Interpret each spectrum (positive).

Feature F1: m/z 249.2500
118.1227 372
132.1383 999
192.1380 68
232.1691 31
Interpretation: No formula scored well. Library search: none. tR 89.5 min.

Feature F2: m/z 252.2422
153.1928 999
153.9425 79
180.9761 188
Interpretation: Ion formula probably C15H30N3+. A better scan would help confirm this. Much of the strong signal is not assigned to this ion. tR 89.5 min.

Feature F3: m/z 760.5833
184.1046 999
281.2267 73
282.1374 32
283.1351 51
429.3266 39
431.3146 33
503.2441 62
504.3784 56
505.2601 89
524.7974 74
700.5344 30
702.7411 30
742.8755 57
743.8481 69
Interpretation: Composition C42H83NO8P+; not identified further. A better scan would help confirm this. Much of the strong signal is not assigned to this ion. tR 89.9 min.

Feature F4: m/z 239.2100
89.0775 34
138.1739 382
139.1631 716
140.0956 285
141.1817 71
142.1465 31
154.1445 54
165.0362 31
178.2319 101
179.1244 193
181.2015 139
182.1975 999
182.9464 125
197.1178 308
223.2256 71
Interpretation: Ion formula probably C14H27N2O+. A better scan would help confirm this. Much of the strong signal is not assigned to this ion. tR 89.5 min.

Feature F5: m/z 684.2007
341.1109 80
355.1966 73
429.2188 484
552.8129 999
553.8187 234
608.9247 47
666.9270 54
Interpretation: Reads as siloxane background ion. A better scan would help confirm this. tR 89.5 min.

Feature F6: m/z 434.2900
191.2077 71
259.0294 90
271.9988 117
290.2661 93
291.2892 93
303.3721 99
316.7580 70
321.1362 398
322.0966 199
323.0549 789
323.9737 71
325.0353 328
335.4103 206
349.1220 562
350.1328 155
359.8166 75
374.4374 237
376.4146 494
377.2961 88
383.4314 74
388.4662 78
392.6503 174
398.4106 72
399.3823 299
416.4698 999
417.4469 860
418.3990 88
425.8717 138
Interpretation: Ion formula probably C25H40NO5+. Much of the strong signal is not assigned to this ion. tR 89.3 min.

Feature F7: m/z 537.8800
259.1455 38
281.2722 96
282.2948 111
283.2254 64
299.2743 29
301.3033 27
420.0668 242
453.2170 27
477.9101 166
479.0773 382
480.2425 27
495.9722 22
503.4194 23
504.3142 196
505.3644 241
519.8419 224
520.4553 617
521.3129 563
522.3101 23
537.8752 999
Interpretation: Reads as inorganic or metal-containing ion. A better scan would help confirm this. tR 89.8 min.

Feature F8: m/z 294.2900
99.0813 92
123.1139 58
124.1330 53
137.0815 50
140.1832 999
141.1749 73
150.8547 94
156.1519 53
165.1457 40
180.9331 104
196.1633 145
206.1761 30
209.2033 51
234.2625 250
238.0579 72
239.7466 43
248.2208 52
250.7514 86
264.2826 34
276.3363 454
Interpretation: Composition C18H36N3+; not identified further. A better scan would help confirm this. Much of the strong signal is not assigned to this ion. tR 89.4 min.

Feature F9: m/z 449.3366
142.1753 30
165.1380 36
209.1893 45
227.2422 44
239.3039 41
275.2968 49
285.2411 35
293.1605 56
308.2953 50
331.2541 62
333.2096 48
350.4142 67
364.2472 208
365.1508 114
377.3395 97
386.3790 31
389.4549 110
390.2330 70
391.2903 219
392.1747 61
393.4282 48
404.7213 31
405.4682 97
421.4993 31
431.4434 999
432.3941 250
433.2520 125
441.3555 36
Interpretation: Ion formula probably C26H45N2O4+. A better scan would help confirm this. tR 89.8 min.

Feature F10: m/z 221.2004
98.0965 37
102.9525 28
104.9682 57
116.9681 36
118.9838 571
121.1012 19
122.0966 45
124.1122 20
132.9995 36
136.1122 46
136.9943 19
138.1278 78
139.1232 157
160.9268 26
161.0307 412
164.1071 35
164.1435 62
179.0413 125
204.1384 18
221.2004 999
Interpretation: Ion formula probably C14H25N2+. Another ion of the same compound would help confirm this. tR 89.4 min.

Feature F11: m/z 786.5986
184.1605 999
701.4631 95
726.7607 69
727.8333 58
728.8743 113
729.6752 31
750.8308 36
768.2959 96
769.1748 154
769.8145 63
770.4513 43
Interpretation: Ion formula probably C44H85NO8P+. Much of the strong signal is not assigned to this ion. tR 89.9 min.

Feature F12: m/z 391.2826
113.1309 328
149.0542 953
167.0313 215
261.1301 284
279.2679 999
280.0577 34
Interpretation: Ion formula probably C24H39O4+. A better scan would help confirm this. Much of the strong signal is not assigned to this ion. tR 89.5 min.

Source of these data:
Source: Homo sapiens
Acquired on: LTQ Orbitrap Velos
Method: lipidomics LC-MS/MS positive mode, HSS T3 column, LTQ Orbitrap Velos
Material: primary human airway epithelial cells
Treatment: icMERS-CoV infection
Time: 12 h
Study: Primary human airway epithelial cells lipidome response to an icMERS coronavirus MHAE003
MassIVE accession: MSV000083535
